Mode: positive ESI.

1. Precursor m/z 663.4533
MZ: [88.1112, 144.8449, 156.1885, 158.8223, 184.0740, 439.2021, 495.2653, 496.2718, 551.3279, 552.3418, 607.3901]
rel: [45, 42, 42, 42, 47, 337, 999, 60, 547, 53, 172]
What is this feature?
Likely Tris(2,4-di-tert-butylphenyl)phosphate, CC(C)(C)c1ccc(OP(=O)(Oc2ccc(C(C)(C)C)cc2C(C)(C)C)Oc2ccc(C(C)(C)C)cc2C(C)(C)C)c(C(C)(C)C)c1 (C42H63O4P, [M+H]+). Likely class: Organic phosphoric acids and derivatives. Estimated probability 0.81. RT = 19.4 min CE 30.
Structure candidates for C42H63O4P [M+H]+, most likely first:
  Tris(2,4-di-tert-butylphenyl)phosphate, CC(C)(C)c1ccc(OP(=O)(Oc2ccc(C(C)(C)C)cc2C(C)(C)C)Oc2ccc(C(C)(C)C)cc2C(C)(C)C)c(C(C)(C)C)c1 81%
  not listed 19%
Annotated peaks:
  439.2021 = C26H32O4P+
  495.2653 = C30H40O4P+ loss of C12H24
  551.3279 = C34H48O4P+ loss of C8H16
  607.3901 = C38H56O4P+ loss of C4H8

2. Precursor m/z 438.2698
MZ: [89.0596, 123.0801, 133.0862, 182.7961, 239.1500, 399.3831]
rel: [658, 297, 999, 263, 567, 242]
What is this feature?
Tentative composition C20H40NO9+. Estimated probability 0.60. The spectrum may be mixed. RT = 19.4 min CE 30.
Annotated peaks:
  89.0596 = C4H9O2+
  123.0801 = C8H11O+
  133.0862 = C6H13O3+

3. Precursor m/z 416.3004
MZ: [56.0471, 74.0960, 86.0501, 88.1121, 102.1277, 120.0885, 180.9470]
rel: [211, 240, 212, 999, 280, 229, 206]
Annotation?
Tentative composition C22H42NO6+. A better scan would help confirm this. Estimated probability 0.79. The spectrum may be mixed. RT = 19.4 min CE 30.
Annotated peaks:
  74.0960 = C4H12N+
  88.1121 = C5H14N+
  102.1277 = C6H16N+

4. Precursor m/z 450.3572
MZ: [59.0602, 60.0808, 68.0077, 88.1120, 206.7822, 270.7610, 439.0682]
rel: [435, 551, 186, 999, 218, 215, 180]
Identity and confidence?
Low-mass fragments fit 88.1120 C5H14N+, 60.0808 C3H10N+, 59.0602 C2H7N2+. The spectrum may be mixed. RT = 19.4 min CE 30.

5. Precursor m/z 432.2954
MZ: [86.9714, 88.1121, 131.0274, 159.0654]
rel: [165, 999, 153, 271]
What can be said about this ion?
Tentative composition C22H42NO7+. A better scan would help confirm this. Estimated probability 0.71. The spectrum may be mixed. RT = 19.4 min CE 30.
Annotated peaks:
  88.1121 = C5H14N+
  159.0654 = C7H11O4+

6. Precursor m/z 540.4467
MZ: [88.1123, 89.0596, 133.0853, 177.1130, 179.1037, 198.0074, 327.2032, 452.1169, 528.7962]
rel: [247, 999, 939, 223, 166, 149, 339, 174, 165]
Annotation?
The ion is C28H62NO8+. Likely class: Organooxygen compounds. A better scan would help confirm this. Estimated probability 0.97. RT = 19.4 min CE 30.

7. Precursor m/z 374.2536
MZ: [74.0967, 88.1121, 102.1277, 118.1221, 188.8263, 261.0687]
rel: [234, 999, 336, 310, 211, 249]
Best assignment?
Tentative composition C19H36NO6+. Estimated probability 0.57. RT = 19.4 min CE 30.
Annotated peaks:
  74.0967 = C4H12N+
  88.1121 = C5H14N+
  102.1277 = C6H16N+
  118.1221 = C6H16NO+

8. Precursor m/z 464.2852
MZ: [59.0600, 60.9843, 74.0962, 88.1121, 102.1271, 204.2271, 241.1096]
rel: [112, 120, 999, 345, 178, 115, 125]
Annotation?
Tentative composition C22H42NO9+. This ion alone may not settle the call. Estimated probability 0.64. The spectrum may be mixed. RT = 19.4 min CE 30.
Annotated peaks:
  74.0962 = C4H12N+
  88.1121 = C5H14N+
  102.1271 = C6H16N+
  241.1096 = C15H15NO2+•

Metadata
Source: Caenorhabditis elegans
Mass spectrometer: Thermo Orbitrap ID-X Tribrid
Method: positive mode lipidomics, C18
Time: day 1 adult
Medium: NGM plates with OP50, 51 mM NaCl
Genotype: osm-8(dr170) mutant
Material: whole worms (day 1 adults)
This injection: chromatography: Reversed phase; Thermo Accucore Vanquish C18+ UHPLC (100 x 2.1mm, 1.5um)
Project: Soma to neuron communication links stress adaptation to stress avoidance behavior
